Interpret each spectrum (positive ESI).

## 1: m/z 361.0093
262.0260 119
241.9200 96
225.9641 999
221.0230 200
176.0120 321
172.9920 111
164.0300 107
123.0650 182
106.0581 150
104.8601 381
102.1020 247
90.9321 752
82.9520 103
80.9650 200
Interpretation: Reads as inorganic or metal-containing ion. A better scan would help confirm this. Estimated probability 0.78. Retention 7.3 min.

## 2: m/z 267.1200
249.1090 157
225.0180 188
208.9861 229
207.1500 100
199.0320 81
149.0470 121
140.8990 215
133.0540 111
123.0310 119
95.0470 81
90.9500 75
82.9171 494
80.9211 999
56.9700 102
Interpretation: Neutral losses: H2O to 249.1090. Retention 7.3 min.

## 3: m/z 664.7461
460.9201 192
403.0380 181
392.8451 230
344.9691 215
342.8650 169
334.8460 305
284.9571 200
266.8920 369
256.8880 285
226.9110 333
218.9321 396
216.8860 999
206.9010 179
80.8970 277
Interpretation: Reads as inorganic or metal-containing ion. Estimated probability 0.65. Retention 7.3 min.

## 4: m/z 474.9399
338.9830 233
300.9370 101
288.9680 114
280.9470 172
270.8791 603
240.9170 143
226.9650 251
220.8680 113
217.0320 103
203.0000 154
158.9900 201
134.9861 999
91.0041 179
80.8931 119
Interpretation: Reads as inorganic or metal-containing ion. Estimated probability 0.65. Retention 7.3 min.

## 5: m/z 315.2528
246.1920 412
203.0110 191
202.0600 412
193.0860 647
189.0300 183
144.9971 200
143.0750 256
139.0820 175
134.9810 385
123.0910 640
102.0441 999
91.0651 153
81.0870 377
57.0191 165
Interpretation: Unknown. Retention 7.3 min.

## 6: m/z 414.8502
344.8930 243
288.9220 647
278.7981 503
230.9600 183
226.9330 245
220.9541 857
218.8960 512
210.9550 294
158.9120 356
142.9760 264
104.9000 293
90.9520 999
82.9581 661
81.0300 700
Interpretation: Reads as inorganic or metal-containing ion. Estimated probability 0.65. Retention 7.3 min.

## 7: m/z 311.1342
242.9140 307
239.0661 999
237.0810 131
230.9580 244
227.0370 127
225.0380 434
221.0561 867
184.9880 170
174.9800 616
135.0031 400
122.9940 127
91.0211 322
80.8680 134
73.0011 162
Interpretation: Reads as siloxane background ion. A better scan would help confirm this. Estimated probability 0.93. Retention 7.3 min.

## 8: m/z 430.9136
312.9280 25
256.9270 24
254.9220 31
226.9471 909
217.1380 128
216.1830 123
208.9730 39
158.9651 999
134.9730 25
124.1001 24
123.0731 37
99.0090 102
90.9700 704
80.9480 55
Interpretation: Reads as salt cluster ion (C6H6O12Na7+). A better scan would help confirm this. Estimated probability 0.83. Retention 7.3 min.

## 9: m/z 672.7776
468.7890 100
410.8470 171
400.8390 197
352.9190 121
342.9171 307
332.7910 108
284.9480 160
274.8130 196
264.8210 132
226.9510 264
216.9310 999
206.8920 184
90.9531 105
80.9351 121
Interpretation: Reads as inorganic or metal-containing ion. Estimated probability 0.65. Retention 7.3 min.

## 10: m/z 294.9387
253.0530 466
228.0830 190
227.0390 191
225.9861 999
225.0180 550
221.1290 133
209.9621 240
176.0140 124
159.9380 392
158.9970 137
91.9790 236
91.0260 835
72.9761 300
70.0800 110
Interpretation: Reads as salt cluster ion (C4O4F6Na3+). A better scan would help confirm this. Estimated probability 0.87. Retention 7.3 min.

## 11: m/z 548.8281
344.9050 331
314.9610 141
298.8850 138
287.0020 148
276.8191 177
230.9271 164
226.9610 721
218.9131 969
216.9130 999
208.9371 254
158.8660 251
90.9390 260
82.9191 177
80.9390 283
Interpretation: Tentative composition C12H6BrO16S2+. Retention 7.3 min.

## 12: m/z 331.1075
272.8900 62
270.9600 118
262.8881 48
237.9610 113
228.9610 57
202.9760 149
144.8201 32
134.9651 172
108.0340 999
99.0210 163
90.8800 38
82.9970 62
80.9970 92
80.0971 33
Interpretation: Tentative composition C20H15N2O3+. A better scan would help confirm this. Some main peaks are unassigned, so the spectrum may be mixed. Retention 7.3 min.

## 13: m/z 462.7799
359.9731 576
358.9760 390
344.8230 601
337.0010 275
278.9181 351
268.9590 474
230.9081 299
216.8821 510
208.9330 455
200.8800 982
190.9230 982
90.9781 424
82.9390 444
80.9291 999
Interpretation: Reads as inorganic or metal-containing ion. Estimated probability 0.65. Retention 7.3 min.

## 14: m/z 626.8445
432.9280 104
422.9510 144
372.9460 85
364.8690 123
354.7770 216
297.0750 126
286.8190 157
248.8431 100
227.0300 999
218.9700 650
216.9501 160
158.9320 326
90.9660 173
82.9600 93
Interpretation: Reads as inorganic or metal-containing ion. Estimated probability 0.65. Retention 7.3 min.

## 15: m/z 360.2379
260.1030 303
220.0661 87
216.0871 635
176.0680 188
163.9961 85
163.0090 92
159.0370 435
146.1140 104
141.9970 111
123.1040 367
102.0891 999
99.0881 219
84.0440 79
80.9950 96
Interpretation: No annotation. Retention 7.3 min.

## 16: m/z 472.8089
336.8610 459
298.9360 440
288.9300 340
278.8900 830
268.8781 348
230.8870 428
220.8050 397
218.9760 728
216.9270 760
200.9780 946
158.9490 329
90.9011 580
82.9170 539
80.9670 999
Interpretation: Reads as inorganic or metal-containing ion. Estimated probability 0.65. Retention 7.3 min.

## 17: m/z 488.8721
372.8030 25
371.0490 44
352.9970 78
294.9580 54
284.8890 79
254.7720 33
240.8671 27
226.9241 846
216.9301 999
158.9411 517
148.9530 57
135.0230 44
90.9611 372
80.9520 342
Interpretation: Reads as inorganic or metal-containing ion. Estimated probability 0.65. Retention 7.3 min.

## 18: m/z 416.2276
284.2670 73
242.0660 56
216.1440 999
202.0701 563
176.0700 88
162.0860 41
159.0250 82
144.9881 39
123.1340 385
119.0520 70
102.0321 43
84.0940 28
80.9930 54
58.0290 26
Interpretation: The ion is C20H34NO8+. A better scan would help confirm this. Some main peaks are unassigned, so the spectrum may be mixed. Retention 7.3 min.

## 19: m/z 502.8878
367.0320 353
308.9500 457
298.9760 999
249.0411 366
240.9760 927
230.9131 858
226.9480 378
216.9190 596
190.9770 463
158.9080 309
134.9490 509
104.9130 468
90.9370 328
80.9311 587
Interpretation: Reads as inorganic or metal-containing ion. Estimated probability 0.65. Retention 7.3 min.

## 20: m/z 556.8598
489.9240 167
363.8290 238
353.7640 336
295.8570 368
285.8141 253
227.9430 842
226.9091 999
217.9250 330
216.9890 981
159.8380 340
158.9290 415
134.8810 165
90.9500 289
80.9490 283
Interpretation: Reads as inorganic or metal-containing ion. Estimated probability 0.65. Retention 7.3 min.

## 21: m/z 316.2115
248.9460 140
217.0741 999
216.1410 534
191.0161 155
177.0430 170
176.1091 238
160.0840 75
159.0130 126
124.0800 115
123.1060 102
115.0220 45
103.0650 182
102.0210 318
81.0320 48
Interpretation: The ion is C16H30NO5+. A better scan would help confirm this. Some main peaks are unassigned, so the spectrum may be mixed. Retention 7.3 min.

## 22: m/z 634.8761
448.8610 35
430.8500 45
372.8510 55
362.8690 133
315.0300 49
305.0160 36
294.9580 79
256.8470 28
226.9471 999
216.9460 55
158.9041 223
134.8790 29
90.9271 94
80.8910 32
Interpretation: Reads as inorganic or metal-containing ion. Estimated probability 0.65. Retention 7.3 min.

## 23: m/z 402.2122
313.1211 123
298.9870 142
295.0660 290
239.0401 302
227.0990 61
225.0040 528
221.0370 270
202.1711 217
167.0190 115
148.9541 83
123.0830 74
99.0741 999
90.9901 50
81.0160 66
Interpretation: Reads as siloxane background ion. A better scan would help confirm this. Estimated probability 0.93. Retention 7.3 min.

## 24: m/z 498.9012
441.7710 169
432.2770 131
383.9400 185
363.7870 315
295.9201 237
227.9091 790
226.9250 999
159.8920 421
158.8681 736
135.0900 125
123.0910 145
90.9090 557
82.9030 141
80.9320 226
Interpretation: Reads as inorganic or metal-containing ion. Estimated probability 0.65. Retention 7.3 min.

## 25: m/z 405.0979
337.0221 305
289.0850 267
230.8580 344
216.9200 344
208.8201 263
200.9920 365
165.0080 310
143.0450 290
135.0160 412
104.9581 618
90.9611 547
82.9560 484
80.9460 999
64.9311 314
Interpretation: Unknown. Retention 7.3 min.

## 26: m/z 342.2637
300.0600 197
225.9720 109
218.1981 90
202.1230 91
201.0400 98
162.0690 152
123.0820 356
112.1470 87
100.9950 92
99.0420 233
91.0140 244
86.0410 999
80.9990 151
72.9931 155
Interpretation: The ion is C19H36NO4+. A better scan would help confirm this. Some main peaks are unassigned, so the spectrum may be mixed. Retention 7.3 min.

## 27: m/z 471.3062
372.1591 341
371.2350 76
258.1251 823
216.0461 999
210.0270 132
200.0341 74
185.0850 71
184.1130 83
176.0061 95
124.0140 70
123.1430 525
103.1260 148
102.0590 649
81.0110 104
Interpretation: Tentative composition C24H43N2O7+. A better scan would help confirm this. Retention 7.3 min.

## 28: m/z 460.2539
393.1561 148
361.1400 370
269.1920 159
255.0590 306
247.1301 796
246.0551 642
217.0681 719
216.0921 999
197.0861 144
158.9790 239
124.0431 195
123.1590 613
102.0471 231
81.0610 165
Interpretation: Tentative composition C22H38NO9+. A better scan would help confirm this. Retention 7.3 min.

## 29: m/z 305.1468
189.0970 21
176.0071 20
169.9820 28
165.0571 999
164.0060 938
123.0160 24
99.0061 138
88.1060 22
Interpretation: The ion is C14H22N2NaO4+. A better scan would help confirm this. Retention 7.3 min.

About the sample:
Organism or sample type: Homo sapiens
Instrument: Orbitrap Eclipse
Sample metadata: material: plasma (NIST SRM 1950 reference material); method: MS/MS in quadrupole linear ion trap
Title: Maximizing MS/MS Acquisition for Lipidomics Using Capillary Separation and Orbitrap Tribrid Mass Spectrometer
